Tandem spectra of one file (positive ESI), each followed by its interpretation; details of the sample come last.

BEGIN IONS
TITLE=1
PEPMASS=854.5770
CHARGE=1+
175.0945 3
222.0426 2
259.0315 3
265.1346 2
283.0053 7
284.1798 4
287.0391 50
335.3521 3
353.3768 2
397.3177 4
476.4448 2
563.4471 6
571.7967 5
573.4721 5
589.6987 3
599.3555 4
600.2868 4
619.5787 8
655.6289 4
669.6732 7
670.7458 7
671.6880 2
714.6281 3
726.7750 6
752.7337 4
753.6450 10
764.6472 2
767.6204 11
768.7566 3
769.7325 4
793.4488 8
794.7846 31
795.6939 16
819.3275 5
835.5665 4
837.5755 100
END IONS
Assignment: Ion formula probably C43H85NO13P+. This scan alone may not settle the call. Retention 1010 s.

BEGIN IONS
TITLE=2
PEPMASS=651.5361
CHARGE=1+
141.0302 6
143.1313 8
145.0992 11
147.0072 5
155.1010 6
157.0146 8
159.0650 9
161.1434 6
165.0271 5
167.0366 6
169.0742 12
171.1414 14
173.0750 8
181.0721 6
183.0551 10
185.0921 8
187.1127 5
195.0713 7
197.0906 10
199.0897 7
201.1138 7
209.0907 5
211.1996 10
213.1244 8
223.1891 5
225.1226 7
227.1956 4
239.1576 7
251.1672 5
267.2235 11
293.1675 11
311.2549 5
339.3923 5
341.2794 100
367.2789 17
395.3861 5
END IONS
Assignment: Ion formula probably C43H71O4+. This scan alone may not settle the call. Much of the strong signal is not assigned to this ion. Retention 1010 s.

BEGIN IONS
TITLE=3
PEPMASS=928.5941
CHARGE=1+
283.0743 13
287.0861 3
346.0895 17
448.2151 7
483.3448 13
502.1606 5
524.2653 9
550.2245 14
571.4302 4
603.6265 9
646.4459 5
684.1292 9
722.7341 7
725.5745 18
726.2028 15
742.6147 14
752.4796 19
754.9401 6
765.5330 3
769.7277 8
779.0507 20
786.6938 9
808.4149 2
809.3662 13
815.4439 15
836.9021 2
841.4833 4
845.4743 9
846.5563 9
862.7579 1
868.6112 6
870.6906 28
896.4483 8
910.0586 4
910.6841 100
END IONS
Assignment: Ion formula probably C49H87NO13P+. This scan alone may not settle the call. Retention 1013 s.

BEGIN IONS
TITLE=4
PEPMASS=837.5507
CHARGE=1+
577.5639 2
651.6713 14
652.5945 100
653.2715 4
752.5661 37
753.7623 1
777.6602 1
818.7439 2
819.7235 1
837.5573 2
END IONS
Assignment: Probably PI 34:1, C43H81O13P, as [M+H]+. This ion alone may not settle the call. (p = 0.72). Retention 1015 s.

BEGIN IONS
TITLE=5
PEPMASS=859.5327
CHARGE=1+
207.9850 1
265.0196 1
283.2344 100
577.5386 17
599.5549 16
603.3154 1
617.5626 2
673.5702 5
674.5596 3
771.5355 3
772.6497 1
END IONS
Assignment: Ion formula probably C43H81NaO13P+. This scan alone may not settle the call. Much of the strong signal is not assigned to this ion. Retention 1020 s.

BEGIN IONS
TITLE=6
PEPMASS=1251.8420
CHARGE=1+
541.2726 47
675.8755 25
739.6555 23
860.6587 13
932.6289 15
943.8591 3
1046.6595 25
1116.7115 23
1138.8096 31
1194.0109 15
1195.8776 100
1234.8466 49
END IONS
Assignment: Ion formula probably C63H112N12NaO12+. This ion alone may not settle the call. Retention 1021 s.

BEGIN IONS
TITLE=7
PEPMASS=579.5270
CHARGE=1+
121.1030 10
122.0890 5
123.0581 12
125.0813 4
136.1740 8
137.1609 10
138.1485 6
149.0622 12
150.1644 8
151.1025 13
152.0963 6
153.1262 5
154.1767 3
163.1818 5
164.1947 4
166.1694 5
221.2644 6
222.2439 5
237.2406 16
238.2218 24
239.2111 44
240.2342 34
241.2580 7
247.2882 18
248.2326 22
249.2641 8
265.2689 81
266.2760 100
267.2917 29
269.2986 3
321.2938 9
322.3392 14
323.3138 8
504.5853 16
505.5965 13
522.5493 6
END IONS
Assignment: Ion formula probably C37H69O4+. What was isolated is the M+2 isotope of that ion. Retention 1021 s.

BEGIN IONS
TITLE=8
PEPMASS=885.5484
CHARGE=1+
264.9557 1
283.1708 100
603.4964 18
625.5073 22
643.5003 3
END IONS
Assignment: Ion formula probably C45H83NaO13P+. This scan alone may not settle the call. (p = 0.72). Retention 1024 s.

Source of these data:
Source: Homo sapiens
Instrument: LTQ Orbitrap Velos
Strain: HEK293T
Material: cells
Treatment: viral protein NSP2 plasmid
Time: 48 h
Dataset: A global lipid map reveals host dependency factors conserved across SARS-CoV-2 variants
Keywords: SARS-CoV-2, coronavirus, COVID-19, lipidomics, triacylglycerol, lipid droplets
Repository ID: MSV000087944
